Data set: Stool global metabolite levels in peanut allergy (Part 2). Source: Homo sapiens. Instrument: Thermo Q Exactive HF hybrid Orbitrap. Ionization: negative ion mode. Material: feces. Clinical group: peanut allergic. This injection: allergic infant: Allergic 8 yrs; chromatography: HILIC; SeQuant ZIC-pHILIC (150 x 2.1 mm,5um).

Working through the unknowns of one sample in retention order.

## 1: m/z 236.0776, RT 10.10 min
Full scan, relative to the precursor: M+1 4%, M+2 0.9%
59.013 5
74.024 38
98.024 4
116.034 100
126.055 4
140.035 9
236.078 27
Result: Precursor loses C6H10O5 to 74.024. Formula: undetermined. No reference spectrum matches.

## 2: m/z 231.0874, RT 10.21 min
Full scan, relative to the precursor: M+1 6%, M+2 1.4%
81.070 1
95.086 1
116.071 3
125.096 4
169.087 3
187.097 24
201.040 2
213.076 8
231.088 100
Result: Likely formula C10H16O6 ([M-H]-, ion C10H15O6-). (p = 0.84).
Peak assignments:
169.087 = C9H13O3- loss of CH2O3
187.097 = C9H15O4- loss of CO2
201.040 = C8H9O6- loss of C2H6
231.088 = precursor
Possible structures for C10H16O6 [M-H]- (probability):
heptane-1,3,6-tricarboxylic acid, CC(CCC(CCC(=O)O)C(=O)O)C(=O)O 0.08
2,2-dimethylpentane-1,3,5-tricarboxylic acid, CC(C)(CC(=O)O)C(CCC(=O)O)C(=O)O 0.08
1-methylhexane-1,3,6-tricarboxylic acid, CC(CC(CCCC(=O)O)C(=O)O)C(=O)O 0.04
none of these 0.80

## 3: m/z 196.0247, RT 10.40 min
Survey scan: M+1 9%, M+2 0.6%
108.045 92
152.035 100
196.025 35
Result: Likely formula C8H7NO5 ([M-H]-, ion C8H6NO5-). This scan alone may not settle the call. (p = 0.92).
Peak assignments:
152.035 = C7H6NO3- loss of CO2
196.025 = precursor

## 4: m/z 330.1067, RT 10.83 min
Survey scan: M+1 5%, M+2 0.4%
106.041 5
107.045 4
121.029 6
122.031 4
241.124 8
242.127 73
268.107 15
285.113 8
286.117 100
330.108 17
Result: Composition C18H17O6-; not identified further. What was isolated is the M+1 isotope of that ion.

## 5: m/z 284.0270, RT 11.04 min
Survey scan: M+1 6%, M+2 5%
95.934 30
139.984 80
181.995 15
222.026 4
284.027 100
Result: Likely inorganic or metal-containing ion. (p = 0.65)

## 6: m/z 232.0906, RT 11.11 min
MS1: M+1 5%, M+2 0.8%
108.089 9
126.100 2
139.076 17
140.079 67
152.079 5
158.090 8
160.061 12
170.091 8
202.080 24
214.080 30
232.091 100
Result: Ion formula probably C10H15O6-. What was isolated is the M+1 isotope of that ion.

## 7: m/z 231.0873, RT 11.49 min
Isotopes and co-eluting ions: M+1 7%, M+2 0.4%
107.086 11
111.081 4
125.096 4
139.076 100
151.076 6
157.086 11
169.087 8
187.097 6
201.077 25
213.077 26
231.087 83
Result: Precursor loses H2O to 213.077, CH2O to 201.077, C2H2O3 to 157.086. Formula: undetermined. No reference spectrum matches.

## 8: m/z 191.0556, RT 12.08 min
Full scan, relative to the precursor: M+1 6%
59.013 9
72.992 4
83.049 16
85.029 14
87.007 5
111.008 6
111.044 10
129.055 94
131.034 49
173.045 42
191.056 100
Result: Ion formula probably C7H11O6-. The call may need more than this one scan.

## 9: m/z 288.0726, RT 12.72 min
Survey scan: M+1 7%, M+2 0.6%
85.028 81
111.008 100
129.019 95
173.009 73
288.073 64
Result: Ion formula probably C11H14NO8-.

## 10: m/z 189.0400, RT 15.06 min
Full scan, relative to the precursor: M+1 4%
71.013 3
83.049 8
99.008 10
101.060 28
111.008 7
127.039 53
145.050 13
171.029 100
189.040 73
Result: Precursor loses H2O to 171.029, CO2 to 145.050. Formula: undetermined. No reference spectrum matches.

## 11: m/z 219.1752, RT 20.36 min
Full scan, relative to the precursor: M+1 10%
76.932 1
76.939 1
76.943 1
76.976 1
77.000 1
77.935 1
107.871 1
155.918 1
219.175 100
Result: Ion formula probably C15H23O-. This scan alone may not settle the call.

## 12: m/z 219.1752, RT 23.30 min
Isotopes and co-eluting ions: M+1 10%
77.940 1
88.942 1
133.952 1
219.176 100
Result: Ion formula probably C15H23O-.
